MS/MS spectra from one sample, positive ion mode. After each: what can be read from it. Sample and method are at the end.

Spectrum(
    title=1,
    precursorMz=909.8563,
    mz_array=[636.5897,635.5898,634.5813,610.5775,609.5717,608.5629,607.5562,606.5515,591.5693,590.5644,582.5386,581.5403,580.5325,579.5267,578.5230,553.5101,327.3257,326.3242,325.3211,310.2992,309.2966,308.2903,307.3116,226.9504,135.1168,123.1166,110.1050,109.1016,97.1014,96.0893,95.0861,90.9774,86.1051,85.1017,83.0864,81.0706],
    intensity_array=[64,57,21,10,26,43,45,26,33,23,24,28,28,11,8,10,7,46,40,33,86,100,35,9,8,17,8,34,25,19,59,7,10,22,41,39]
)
Small ions: 135.1168 C10H15+, 109.1016 C8H13+, 97.1014 C7H13+, 95.0861 C7H11+, 85.1017 C6H13+, 83.0864 C6H11+, 81.0706 C6H9+. Eluted at 2067 s.

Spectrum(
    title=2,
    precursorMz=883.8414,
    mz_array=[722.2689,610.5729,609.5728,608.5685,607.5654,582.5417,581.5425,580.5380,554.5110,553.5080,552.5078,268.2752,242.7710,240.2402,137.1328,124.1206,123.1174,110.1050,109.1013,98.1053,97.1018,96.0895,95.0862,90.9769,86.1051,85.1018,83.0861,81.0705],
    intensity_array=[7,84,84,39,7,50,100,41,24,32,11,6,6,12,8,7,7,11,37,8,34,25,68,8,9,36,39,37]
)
Small ions: 137.1328 C10H17+, 123.1174 C9H15+, 109.1013 C8H13+, 97.1018 C7H13+, 95.0862 C7H11+, 85.1018 C6H13+, 83.0861 C6H11+, 81.0705 C6H9+. Eluted at 2082 s.

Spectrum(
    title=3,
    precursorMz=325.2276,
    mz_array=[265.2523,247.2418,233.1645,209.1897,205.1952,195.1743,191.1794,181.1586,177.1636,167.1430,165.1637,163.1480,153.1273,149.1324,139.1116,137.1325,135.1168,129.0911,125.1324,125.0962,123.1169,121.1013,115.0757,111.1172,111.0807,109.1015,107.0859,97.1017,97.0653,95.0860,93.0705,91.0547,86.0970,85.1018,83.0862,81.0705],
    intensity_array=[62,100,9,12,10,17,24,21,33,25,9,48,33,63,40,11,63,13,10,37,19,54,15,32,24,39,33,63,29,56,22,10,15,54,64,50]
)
Ion formula C21H29N2O+; adduct and structure open. Eluted at 2057 s.
Peaks:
- 205.1952: C15H25+ (loss of C6H4N2O)
- 195.1743: C13H23O+ (loss of C8H6N2)
- 191.1794: C14H23+ (loss of C7H6N2O)
- 181.1586: C12H21O+ (loss of C9H8N2)
- 177.1636: C13H21+ (loss of C8H8N2O)
- 167.1430: C11H19O+ (loss of C10H10N2)
- 165.1637: C12H21+ (loss of C9H8N2O)
- 163.1480: C12H19+ (loss of C9H10N2O)
- 153.1273: C10H17O+ (loss of C11H12N2)
- 149.1324: C11H17+ (loss of C10H12N2O)
- 139.1116: C9H15O+ (loss of C12H14N2)
- 137.1325: C10H17+ (loss of C11H12N2O)
- 135.1168: C10H15+ (loss of C11H14N2O)
- 125.1324: C9H17+
- 125.0962: C8H13O+
- 123.1169: C9H15+
- 121.1013: C9H13+
- 111.1172: C8H15+
- 111.0807: C7H11O+
- 109.1015: C8H13+
- 107.0859: C8H11+
- 97.1017: C7H13+
- 97.0653: C6H9O+
- 95.0860: C7H11+
- 93.0705: C7H9+
- 91.0547: C7H7+
- 86.0970: C5H12N+
- 85.1018: C6H13+
- 83.0862: C6H11+
- 81.0705: C6H9+

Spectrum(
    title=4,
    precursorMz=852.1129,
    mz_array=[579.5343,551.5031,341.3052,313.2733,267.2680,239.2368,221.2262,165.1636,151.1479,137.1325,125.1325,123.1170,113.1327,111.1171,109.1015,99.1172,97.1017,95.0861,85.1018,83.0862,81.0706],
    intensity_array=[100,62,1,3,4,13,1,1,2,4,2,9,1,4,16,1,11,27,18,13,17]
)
Small ions: 123.1170 C9H15+, 109.1015 C8H13+, 97.1017 C7H13+, 95.0861 C7H11+, 85.1018 C6H13+, 83.0862 C6H11+, 81.0706 C6H9+. Eluted at 2034 s.

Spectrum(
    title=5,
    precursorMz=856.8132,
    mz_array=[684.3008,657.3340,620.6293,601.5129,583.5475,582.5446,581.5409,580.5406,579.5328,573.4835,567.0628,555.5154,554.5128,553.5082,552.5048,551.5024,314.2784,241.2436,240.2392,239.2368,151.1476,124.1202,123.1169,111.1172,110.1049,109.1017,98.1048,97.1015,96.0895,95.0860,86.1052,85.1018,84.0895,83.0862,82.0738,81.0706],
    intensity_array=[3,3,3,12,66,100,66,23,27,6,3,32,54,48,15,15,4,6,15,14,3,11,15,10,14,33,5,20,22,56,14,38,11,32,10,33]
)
Small ions: 123.1169 C9H15+, 111.1172 C8H15+, 109.1017 C8H13+, 97.1015 C7H13+, 95.0860 C7H11+, 85.1018 C6H13+, 83.0862 C6H11+, 81.0706 C6H9+. Eluted at 2026 s.

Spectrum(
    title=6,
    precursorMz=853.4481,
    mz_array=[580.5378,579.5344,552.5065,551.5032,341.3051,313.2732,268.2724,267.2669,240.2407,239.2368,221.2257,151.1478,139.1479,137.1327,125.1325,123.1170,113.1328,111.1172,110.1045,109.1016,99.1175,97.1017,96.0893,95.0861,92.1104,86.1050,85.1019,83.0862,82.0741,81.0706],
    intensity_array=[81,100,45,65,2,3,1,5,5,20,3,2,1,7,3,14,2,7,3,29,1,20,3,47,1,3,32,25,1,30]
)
Small ions: 137.1327 C10H17+, 123.1170 C9H15+, 111.1172 C8H15+, 109.1016 C8H13+, 97.1017 C7H13+, 95.0861 C7H11+, 85.1019 C6H13+, 83.0862 C6H11+, 81.0706 C6H9+. Eluted at 2035 s.

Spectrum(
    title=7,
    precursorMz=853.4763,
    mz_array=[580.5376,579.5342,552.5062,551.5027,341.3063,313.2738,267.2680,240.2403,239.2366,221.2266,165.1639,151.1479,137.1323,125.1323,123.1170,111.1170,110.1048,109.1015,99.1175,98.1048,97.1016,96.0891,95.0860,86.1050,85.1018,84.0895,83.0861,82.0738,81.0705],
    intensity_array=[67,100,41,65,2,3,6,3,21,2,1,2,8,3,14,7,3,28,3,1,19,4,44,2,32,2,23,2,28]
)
Small ions: 123.1170 C9H15+, 111.1170 C8H15+, 109.1015 C8H13+, 97.1016 C7H13+, 95.0860 C7H11+, 85.1018 C6H13+, 83.0861 C6H11+, 81.0705 C6H9+. Eluted at 2028 s.

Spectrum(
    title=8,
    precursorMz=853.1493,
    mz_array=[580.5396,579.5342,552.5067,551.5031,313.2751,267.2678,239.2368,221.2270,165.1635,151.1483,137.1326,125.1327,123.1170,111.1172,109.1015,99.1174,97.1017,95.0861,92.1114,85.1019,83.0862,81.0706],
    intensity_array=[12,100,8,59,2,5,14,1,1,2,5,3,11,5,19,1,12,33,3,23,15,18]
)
Small ions: 137.1326 C10H17+, 123.1170 C9H15+, 109.1015 C8H13+, 97.1017 C7H13+, 95.0861 C7H11+, 85.1019 C6H13+, 83.0862 C6H11+, 81.0706 C6H9+. Eluted at 2030 s.

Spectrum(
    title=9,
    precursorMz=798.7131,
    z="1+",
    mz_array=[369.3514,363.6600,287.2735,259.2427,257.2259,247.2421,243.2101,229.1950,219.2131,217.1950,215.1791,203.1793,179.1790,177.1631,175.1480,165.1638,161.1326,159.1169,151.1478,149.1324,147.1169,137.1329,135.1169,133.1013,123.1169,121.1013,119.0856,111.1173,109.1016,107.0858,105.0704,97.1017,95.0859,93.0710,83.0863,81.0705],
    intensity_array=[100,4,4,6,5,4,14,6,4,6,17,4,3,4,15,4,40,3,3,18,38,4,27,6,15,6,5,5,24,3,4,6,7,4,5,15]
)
Ion formula probably C55H92NO2+. Eluted at 2025 s.
Peaks:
- 259.2427: C19H31+
- 229.1950: C17H25+
- 217.1950: C16H25+
- 175.1480: C13H19+
- 161.1326: C12H17+
- 149.1324: C11H17+
- 147.1169: C11H15+
- 135.1169: C10H15+
- 133.1013: C10H13+
- 123.1169: C9H15+
- 121.1013: C9H13+
- 119.0856: C9H11+
- 111.1173: C8H15+
- 109.1016: C8H13+
- 105.0704: C8H9+
- 97.1017: C7H13+
- 95.0859: C7H11+
- 83.0863: C6H11+
- 81.0705: C6H9+

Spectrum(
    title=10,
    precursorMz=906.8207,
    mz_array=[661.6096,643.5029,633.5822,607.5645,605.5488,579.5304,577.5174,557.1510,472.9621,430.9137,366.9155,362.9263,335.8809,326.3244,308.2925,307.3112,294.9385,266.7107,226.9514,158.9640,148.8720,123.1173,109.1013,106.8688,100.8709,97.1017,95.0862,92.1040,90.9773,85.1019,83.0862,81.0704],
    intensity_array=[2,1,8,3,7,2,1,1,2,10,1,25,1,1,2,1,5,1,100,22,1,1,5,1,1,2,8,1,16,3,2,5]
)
Small ions: 109.1013 C8H13+, 95.0862 C7H11+, 81.0704 C6H9+. Eluted at 2050 s.

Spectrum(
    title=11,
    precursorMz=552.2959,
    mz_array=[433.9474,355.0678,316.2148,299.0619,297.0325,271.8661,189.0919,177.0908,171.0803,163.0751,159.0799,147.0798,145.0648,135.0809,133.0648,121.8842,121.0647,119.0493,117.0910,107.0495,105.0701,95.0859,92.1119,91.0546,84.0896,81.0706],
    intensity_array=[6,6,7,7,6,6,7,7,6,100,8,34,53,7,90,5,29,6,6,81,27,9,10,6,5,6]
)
Small ions: 135.0809 C9H11O+, 107.0495 C7H7O+, 105.0701 C8H9+, 95.0859 C7H11+, 91.0546 C7H7+, 81.0706 C6H9+. Eluted at 2080 s.

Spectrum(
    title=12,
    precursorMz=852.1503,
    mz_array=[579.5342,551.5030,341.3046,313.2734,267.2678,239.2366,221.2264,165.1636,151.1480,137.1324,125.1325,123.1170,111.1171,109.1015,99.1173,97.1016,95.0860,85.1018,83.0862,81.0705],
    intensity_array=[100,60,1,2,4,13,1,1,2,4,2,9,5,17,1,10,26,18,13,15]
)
Small ions: 123.1170 C9H15+, 109.1015 C8H13+, 97.1016 C7H13+, 95.0860 C7H11+, 85.1018 C6H13+, 83.0862 C6H11+, 81.0705 C6H9+. Eluted at 2028 s.

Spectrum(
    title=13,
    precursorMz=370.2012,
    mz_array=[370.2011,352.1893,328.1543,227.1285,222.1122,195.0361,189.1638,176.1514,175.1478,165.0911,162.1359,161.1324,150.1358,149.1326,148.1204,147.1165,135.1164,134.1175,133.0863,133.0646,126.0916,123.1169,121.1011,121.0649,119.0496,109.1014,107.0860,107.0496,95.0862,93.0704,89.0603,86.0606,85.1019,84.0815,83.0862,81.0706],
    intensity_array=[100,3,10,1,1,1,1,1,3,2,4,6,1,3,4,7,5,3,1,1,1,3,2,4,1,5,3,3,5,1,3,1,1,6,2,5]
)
Ion formula C22H28NO4+; adduct and structure open. Eluted at 2057 s.
Peaks:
- 370.2011: C22H28NO4+ precursor
- 227.1285: C12H19O4+ (loss of C10H9N)
- 189.1638: C14H21+ (loss of C8H7NO4)
- 165.0911: C10H13O2+
- 161.1324: C12H17+
- 149.1326: C11H17+
- 147.1165: C11H15+
- 135.1164: C10H15+
- 134.1175: C6H16NO2+
- 133.0646: C9H9O+
- 126.0916: C7H12NO+
- 123.1169: C9H15+
- 121.1011: C9H13+
- 121.0649: C8H9O+
- 119.0496: C8H7O+
- 109.1014: C8H13+
- 107.0860: C8H11+
- 107.0496: C7H7O+
- 95.0862: C7H11+
- 93.0704: C7H9+
- 86.0606: C4H8NO+
- 85.1019: C6H13+
- 84.0815: C5H10N+
- 83.0862: C6H11+
- 81.0706: C6H9+

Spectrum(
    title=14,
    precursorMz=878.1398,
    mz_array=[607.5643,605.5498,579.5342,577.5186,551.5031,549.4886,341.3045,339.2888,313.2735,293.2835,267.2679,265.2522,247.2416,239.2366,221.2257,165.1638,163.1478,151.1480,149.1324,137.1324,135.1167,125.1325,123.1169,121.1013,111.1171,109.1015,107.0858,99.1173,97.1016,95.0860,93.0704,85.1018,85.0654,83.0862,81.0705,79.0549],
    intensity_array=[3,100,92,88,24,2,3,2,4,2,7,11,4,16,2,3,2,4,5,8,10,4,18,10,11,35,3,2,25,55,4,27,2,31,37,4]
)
Small ions: 123.1169 C9H15+, 121.1013 C9H13+, 111.1171 C8H15+, 109.1015 C8H13+, 97.1016 C7H13+, 95.0860 C7H11+, 85.1018 C6H13+, 83.0862 C6H11+, 81.0705 C6H9+. Eluted at 2023 s.

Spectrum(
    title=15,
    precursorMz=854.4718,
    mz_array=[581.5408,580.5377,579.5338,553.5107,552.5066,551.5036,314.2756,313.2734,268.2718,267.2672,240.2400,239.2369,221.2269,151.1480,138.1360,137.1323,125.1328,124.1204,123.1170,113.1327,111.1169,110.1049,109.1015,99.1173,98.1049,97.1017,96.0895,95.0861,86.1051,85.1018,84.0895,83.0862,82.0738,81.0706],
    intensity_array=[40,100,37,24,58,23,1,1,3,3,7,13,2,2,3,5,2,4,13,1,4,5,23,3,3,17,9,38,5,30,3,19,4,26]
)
Small ions: 123.1170 C9H15+, 109.1015 C8H13+, 97.1017 C7H13+, 95.0861 C7H11+, 85.1018 C6H13+, 83.0862 C6H11+, 81.0706 C6H9+. Eluted at 2031 s.

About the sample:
Source: Homo sapiens
Acquired on: Exactive (Thermo Scientific)
Material: hepatoma cells
Treatment: palmitate
Extract: chloroform/methanol
Strain: HepG2
Data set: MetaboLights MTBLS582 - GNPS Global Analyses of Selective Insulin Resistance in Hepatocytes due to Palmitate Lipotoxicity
